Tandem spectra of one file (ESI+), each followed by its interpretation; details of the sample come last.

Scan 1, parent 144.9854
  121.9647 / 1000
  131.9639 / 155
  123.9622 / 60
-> Ion formula probably C5H2N2NaS+. Much of the strong signal is not assigned to this ion. Retention time: 613 s.

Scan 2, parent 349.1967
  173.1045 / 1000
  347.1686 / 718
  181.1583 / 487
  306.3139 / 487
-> Ion formula probably C18H30NaO5+. A better scan would help confirm this. Retention time: 572 s.

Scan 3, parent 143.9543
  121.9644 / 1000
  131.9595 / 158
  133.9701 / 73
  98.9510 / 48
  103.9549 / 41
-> Likely inorganic or metal-containing ion. Confidence 0.80. Retention time: 607 s.

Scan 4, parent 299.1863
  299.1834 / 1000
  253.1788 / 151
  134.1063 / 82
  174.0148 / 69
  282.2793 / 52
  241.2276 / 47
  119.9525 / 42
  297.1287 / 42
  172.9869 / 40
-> Ion formula probably C16H27O5+. A better scan would help confirm this. Retention time: 571 s.

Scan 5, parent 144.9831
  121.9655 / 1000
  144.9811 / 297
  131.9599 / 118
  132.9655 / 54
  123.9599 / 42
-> Likely inorganic or metal-containing ion. Confidence 0.80. Retention time: 583 s.

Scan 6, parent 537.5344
  537.5345 / 1000 = precursor
  282.2784 / 991 = C18H36NO+
  299.3062 / 365 = C18H39N2O+
  281.2960 / 225
  283.2826 / 162
  303.7891 / 79
  106.9681 / 63
  129.9853 / 63
  519.5266 / 63
  535.3112 / 61
  231.1735 / 59 = C16H23O+
  296.8700 / 59
  494.0670 / 54
  515.0344 / 54
-> Ion C34H69N2O2+, likely [M+H]+ of C34H68N2O2; structure open. Class: Fatty Acyls. Confidence 0.82. Retention time: 618 s.
Possible structures for C34H68N2O2 [M+H]+ (probability): N-[2-(hexadecanoylamino)ethyl]hexadecanamide, CCCCCCCCCCCCCCCC(=O)NCCNC(=O)CCCCCCCCCCCCCCC (37%); 2-hexyl-N-[2-(2-hexyldecanoylamino)ethyl]decanamide, CCCCCCCCC(CCCCCC)C(=O)NCCNC(=O)C(CCCCCC)CCCCCCCC (7%); not listed (56%)

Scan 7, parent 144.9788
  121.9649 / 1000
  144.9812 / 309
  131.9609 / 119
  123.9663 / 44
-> Likely inorganic or metal-containing ion. Confidence 0.80. Retention time: 630 s.

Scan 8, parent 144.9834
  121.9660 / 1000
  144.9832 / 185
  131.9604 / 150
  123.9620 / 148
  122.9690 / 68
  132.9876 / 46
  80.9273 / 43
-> Likely inorganic or metal-containing ion. Confidence 0.80. Retention time: 618 s.

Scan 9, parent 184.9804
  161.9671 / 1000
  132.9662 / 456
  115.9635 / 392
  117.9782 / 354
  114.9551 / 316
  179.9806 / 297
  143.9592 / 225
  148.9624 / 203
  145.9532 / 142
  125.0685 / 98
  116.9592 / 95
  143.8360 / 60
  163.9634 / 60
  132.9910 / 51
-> Likely inorganic or metal-containing ion. Confidence 0.80. Retention time: 626 s.

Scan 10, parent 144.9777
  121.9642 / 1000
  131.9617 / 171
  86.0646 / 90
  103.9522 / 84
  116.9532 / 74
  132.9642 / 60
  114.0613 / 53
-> Likely inorganic or metal-containing ion. Confidence 0.80. Retention time: 559 s.

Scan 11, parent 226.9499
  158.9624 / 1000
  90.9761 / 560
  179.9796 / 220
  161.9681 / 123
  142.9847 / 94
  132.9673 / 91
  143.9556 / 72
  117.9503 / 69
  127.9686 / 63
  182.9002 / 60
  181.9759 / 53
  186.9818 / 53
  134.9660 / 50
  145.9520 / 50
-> Likely inorganic or metal-containing ion. Confidence 0.80. Retention time: 620 s.

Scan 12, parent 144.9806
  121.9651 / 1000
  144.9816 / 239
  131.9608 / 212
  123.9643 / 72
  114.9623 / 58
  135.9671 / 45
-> Likely inorganic or metal-containing ion. Confidence 0.80. Retention time: 620 s.

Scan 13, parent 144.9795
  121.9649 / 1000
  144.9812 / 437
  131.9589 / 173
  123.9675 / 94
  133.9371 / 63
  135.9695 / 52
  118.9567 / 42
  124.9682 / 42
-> Likely inorganic or metal-containing ion. Confidence 0.80. Retention time: 587 s.

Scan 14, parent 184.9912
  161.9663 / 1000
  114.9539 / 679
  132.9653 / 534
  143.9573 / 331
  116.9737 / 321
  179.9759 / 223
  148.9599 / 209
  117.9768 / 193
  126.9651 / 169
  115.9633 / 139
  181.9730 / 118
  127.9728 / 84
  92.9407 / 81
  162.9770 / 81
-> Likely inorganic or metal-containing ion. Confidence 0.80. Retention time: 627 s.

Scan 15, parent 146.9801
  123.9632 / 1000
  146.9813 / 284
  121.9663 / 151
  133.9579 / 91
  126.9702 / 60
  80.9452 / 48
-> Likely inorganic or metal-containing ion. Confidence 0.65. Retention time: 595 s.

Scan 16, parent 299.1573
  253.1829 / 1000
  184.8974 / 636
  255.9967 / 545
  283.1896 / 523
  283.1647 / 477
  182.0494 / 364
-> Ion formula probably C18H23N2S+. Retention time: 558 s.
